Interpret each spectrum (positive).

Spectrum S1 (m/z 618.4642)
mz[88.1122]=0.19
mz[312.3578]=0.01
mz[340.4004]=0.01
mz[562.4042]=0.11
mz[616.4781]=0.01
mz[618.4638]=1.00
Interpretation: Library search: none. Tentative formulas, best first: C44H60NO+, score 0.09. Losses from the precursor: C4H8 to 562.4042. Small ions: 88.1122 C5H14N+. Retention time: 5.7 min.

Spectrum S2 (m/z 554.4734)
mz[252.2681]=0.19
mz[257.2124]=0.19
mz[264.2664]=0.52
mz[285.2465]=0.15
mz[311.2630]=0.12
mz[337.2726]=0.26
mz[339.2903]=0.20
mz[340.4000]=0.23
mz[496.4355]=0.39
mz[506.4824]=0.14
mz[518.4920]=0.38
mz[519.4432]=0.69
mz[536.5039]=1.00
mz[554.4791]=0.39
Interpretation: Ion formula probably C33H64NO5+. A better scan would help confirm this. Retention time: 6.5 min.
Fragment ions: 554.4791 C33H64NO5+ precursor; 519.4432 C33H59O4+; 496.4355 C30H58NO4+; 339.2903 C21H39O3+; 337.2726 C21H37O3+; 285.2465 C20H31N+•; 264.2664 C18H34N+; 257.2124 C15H29O3+; 252.2681 C17H34N+

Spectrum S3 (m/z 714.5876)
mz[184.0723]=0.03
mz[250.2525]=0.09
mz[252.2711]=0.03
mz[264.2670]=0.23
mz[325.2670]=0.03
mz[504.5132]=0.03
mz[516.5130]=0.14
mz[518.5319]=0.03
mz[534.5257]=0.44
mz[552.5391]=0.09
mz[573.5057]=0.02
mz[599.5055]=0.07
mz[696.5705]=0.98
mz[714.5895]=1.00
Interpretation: Composition C41H80NO8+; not identified further. Retention time: 6.5 min.

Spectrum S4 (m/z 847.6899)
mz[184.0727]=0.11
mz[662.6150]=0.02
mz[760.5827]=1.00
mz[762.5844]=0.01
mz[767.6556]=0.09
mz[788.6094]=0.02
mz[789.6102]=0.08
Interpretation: Probably PC 39:1, C47H92NO8P, as [M+NH4]+. Retention time: 6.8 min.
Fragment ions: 789.6102 C43H86N2O8P+; 760.5827 C42H83NO8P+; 184.0727 C5H15NO4P+

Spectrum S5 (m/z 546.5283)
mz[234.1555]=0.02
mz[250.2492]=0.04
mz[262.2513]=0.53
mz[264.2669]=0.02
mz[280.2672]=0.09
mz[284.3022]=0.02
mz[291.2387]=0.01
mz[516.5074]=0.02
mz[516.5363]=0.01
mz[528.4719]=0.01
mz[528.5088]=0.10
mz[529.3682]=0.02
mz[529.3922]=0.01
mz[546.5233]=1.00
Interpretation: A weak lead: Cer 36:2;O2, C36H69NO3, [M+H-H2O]+. This ion alone may not settle the call. Retention time: 7.0 min.
Fragment ions: 546.5233 C36H68NO2+ precursor; 262.2513 C18H32N+

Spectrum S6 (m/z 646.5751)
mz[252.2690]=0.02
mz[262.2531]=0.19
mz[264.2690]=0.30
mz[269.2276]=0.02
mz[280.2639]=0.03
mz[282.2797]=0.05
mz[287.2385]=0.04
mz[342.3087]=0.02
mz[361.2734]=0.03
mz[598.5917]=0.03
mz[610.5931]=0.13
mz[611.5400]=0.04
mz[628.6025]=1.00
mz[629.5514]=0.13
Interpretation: Composition C41H76NO4+; not identified further. Some main peaks are unassigned, so the spectrum may be mixed. Retention time: 8.1 min.

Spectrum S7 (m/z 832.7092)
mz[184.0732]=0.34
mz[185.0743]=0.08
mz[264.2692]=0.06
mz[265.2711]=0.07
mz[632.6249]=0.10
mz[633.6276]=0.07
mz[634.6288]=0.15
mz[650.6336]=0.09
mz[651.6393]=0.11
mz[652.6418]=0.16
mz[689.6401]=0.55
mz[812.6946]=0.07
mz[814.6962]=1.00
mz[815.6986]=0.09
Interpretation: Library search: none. No formula scored well. Losses from the precursor: H2O to 814.6962, C6H12O6 to 652.6418. Retention time: 8.3 min.

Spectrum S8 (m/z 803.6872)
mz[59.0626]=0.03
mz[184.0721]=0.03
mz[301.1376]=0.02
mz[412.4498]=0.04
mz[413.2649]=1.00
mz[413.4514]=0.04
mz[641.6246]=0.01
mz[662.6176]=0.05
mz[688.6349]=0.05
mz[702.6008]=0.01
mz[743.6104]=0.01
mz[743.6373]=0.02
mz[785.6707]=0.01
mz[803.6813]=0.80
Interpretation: Ion formula probably C49H91N2O6+. This ion alone may not settle the call. Retention time: 9.4 min.
Fragment ions: 803.6813 C49H91N2O6+ precursor; 688.6349 C48H82NO+

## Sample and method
Source: Mus musculus
Strain: C57BL/6
Treatment: high-fat diet
Time: 24 weeks of age
Material: dorsal root ganglia
Title: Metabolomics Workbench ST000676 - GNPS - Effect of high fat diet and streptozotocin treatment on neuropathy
